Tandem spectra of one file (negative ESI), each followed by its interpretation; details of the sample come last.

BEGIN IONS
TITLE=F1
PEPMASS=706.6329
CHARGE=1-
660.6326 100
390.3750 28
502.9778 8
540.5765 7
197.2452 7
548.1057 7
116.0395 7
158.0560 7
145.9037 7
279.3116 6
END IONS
Ion formula probably C44H84NO5-. It comes off at 10.1 min. Energy setting: 35.
Peak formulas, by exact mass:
  390.3750 C26H48NO-
  660.6326 C43H82NO3- loss of CH2O2

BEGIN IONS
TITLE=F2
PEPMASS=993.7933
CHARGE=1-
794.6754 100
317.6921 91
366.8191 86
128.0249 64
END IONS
Ion formula probably C66H105O6-. This scan alone may not settle the call. Much of the strong signal is not assigned to this ion. It comes off at 10.0 min. Energy setting: 35.

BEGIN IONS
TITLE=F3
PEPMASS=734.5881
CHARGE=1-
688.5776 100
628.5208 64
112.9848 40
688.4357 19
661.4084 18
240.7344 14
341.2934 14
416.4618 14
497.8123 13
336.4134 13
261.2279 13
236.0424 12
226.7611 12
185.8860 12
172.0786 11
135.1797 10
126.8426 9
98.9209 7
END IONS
Ion formula probably C42H81NNaO7-. This ion alone may not settle the call. It comes off at 10.0 min. Energy setting: 35.
Peak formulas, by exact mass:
  112.9848 C2H2NaO4-
  628.5208 C38H71NNaO4- loss of C4H10O3
  688.5776 C41H79NNaO5- loss of CH2O2

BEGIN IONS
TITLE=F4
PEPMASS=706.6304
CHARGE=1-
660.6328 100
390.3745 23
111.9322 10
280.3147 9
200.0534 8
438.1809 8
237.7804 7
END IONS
Ion formula probably C44H84NO5-. It comes off at 10.0 min. Energy setting: 35.
Peak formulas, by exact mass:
  390.3745 C26H48NO-
  660.6328 C43H82NO3- loss of CH2O2

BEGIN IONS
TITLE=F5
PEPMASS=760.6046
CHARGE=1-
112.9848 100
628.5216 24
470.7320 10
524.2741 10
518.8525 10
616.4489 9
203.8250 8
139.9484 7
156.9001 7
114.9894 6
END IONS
Tentatively the lipid Cer 42:2;O2 (C42H81NO3, [M+CF3COO]-). This ion alone may not settle the call. It comes off at 10.0 min. Energy setting: 35.
Peak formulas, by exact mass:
  112.9848 C2F3O2-
  616.4489 C35H61F3NO4- loss of C9H20O

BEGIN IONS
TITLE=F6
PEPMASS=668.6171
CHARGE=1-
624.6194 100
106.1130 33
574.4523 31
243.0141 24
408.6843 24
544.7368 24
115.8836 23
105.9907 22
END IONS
Ion formula probably C41H82NO5-. This scan alone may not settle the call. Much of the strong signal is not assigned to this ion. It comes off at 10.1 min. Energy setting: 35.

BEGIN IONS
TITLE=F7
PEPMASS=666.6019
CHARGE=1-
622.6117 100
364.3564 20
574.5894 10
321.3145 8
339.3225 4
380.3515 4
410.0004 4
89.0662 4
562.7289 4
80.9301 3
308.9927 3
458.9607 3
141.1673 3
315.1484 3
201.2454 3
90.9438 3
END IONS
Likely inorganic or metal-containing ion. It comes off at 10.1 min. Energy setting: 35.

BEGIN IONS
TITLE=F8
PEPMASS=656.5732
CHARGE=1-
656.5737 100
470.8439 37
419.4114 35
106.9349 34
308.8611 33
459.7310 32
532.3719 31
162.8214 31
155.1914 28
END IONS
Likely inorganic or metal-containing ion. It comes off at 10.0 min. Energy setting: 35.

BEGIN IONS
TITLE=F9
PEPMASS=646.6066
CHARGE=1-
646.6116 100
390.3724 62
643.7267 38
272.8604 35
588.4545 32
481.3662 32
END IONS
Ion formula C42H80NO3-; adduct and structure open. This scan alone may not settle the call. It comes off at 9.9 min. Energy setting: 35.

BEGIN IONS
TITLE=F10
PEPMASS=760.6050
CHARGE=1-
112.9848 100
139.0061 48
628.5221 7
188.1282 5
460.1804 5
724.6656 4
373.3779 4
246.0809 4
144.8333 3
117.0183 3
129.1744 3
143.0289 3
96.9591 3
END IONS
Tentatively the lipid Cer 42:2;O2 (C42H81NO3, [M+CF3COO]-). This ion alone may not settle the call. It comes off at 9.9 min. Energy setting: 35.
Peak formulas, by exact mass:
  112.9848 C2F3O2-
  188.1282 C9H18NO3-

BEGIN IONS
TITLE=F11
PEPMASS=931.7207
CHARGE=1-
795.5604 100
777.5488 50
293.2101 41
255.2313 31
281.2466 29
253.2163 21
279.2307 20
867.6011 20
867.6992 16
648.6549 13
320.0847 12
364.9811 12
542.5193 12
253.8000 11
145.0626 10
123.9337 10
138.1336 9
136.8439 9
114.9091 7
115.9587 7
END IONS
Ion formula probably C56H99O10-. It comes off at 10.0 min. Energy setting: 35.
Peak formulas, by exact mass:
  253.2163 C16H29O2-
  255.2313 C16H31O2-
  279.2307 C18H31O2-
  281.2466 C18H33O2-
  293.2101 C18H29O3-
  777.5488 C45H77O10- loss of C11H22
  867.6992 C55H95O7- loss of CH2O2 + H2O

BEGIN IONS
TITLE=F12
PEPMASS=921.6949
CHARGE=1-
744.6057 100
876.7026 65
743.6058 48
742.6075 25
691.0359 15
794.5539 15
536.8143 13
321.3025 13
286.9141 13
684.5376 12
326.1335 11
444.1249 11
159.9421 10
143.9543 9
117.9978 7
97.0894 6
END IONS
Ion formula probably C61H93O6-. It comes off at 10.0 min. Energy setting: 35.
Peak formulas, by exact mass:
  743.6058 C54H79O- loss of C7H14O5

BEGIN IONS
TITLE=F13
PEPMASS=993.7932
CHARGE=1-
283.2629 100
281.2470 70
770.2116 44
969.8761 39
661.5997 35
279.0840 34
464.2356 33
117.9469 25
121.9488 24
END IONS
Ion formula probably C66H105O6-. It comes off at 9.9 min. Energy setting: 35.
Peak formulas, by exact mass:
  279.0840 C14H15O6-
  281.2470 C18H33O2-
  283.2629 C18H35O2-

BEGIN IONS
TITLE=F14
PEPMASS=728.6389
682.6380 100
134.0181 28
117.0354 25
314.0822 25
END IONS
Likely the lipid Cer 42:0;O4 (C42H85NO5, [M+HCOO]-). It comes off at 10.0 min. Energy setting: 35.
Peak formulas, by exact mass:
  117.0354 C8H5O-
  682.6380 C42H84NO5- loss of CH2O2

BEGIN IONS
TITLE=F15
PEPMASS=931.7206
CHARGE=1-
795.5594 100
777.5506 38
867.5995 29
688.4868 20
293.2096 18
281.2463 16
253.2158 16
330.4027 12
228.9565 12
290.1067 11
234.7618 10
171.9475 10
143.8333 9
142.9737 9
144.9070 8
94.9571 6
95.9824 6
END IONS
Ion formula probably C56H99O10-. This scan alone may not settle the call. Much of the strong signal is not assigned to this ion. It comes off at 9.9 min. Energy setting: 35.

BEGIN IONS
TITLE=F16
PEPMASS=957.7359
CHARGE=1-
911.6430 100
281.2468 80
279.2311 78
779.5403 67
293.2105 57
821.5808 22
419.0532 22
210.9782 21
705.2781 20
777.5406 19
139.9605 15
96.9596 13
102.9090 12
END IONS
Ion formula probably C58H101O10-. Much of the strong signal is not assigned to this ion. It comes off at 10.0 min. Energy setting: 35.

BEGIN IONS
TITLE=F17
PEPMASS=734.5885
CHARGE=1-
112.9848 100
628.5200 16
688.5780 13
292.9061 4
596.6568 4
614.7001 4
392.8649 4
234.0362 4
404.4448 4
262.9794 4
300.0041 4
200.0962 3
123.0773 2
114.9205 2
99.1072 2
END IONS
Ion formula probably C42H81NNaO7-. This ion alone may not settle the call. It comes off at 9.9 min. Energy setting: 35.
Peak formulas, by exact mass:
  112.9848 C2H2NaO4-
  628.5200 C38H71NNaO4- loss of C4H10O3
  688.5780 C41H79NNaO5- loss of CH2O2

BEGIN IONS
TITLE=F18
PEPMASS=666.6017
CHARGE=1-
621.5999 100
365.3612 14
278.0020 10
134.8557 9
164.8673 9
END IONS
Likely inorganic or metal-containing ion. It comes off at 10.0 min. Energy setting: 35.

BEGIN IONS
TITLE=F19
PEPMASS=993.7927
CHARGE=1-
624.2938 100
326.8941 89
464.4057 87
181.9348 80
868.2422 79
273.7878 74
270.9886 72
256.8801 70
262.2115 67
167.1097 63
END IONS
Ion formula probably C66H105O6-. This scan alone may not settle the call. Much of the strong signal is not assigned to this ion. It comes off at 10.0 min. Energy setting: 35.

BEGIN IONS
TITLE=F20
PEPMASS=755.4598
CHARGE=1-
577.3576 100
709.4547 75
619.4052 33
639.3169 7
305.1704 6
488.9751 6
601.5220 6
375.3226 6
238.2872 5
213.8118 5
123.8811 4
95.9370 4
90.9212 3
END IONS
Losses from the precursor: CH2O2 to 709.4547. Ranked ion formulas (unconfirmed): C46H63N2O7- (score 0.13, explains 68%). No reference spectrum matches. It comes off at 10.0 min. Energy setting: 35.

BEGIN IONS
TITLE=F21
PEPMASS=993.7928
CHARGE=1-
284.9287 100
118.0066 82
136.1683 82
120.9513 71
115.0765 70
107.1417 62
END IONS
Ion formula probably C66H105O6-. This scan alone may not settle the call. Much of the strong signal is not assigned to this ion. It comes off at 10.1 min. Energy setting: 35.

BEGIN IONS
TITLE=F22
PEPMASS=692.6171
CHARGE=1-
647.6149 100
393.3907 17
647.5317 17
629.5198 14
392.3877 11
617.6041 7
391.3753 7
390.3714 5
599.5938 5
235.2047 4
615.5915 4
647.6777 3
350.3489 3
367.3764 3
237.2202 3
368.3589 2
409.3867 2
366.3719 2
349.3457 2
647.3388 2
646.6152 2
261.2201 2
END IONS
Ion formula probably C43H82NO5-. It comes off at 10.0 min. Energy setting: 35.
Peak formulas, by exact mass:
  390.3714 C26H48NO-
  392.3877 C26H50NO-
  599.5938 C38H79O4- loss of C5H3NO

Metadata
Species: Homo sapiens
Instrument: Obitrap ID-X Tribrid
Sample metadata: time: 2-10 days (fresh, pre-placement); method: HILIC, negative ESI, metabolomics; clinical group: deceased body donor; material: tibial bone; decomposition stage: Fresh
Data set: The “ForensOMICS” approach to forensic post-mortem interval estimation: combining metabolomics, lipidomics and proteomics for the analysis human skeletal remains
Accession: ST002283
